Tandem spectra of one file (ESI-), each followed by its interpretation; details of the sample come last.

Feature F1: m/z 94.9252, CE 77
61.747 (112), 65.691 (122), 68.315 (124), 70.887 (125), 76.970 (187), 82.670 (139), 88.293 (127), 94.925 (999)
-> Likely inorganic or metal-containing ion. A better scan would help confirm this. RT 7.9 min.

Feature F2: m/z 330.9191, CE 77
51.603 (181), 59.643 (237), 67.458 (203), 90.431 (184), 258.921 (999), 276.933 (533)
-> Likely inorganic or metal-containing ion. RT 7.9 min.

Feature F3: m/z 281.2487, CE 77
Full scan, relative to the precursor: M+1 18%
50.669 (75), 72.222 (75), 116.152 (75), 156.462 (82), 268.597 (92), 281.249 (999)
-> The ion is C18H33O2-. A better scan would help confirm this. RT 7.9 min.

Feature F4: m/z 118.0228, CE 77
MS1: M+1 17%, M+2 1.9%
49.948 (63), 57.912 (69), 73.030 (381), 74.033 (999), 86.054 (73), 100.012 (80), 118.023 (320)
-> The ion is C4H5O4-. The selected precursor is its M+1 isotope peak. RT 7.9 min.

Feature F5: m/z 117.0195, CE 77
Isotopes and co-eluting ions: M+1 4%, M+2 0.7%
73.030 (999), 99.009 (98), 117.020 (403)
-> Tentatively Succinic acid, O=C(O)CCC(=O)O (C4H6O4, [M-H]-). RT 7.9 min.
Assigned peaks: 73.030: C3H5O2-; 99.009: C4H3O3-; 117.020: precursor
Chance of each structure for C4H6O4 [M-H]-: 0.50 Succinic acid, O=C(O)CCC(=O)O; 0.50 other

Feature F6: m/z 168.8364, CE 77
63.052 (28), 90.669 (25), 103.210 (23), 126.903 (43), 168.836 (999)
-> Likely inorganic or metal-containing ion. A better scan would help confirm this. RT 7.9 min.

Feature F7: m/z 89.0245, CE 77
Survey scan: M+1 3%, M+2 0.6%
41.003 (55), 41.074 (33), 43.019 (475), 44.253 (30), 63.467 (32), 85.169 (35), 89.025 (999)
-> The ion is C3H5O3-. RT 7.9 min.
Assigned peaks: 41.003: C2HO-; 43.019: C2H3O-; 89.025: precursor

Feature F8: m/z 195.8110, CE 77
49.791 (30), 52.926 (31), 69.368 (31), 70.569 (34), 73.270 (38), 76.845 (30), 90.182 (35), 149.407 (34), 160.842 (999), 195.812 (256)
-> Likely inorganic or metal-containing ion. A better scan would help confirm this. RT 7.9 min.

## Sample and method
Sample origin: Escherichia coli
Acquired on: Thermo Orbitrap Exploris 240
Time: 0 h
Strain: clinical isolate
Material: bacterial cell pellet
Dose: 4x MIC
Data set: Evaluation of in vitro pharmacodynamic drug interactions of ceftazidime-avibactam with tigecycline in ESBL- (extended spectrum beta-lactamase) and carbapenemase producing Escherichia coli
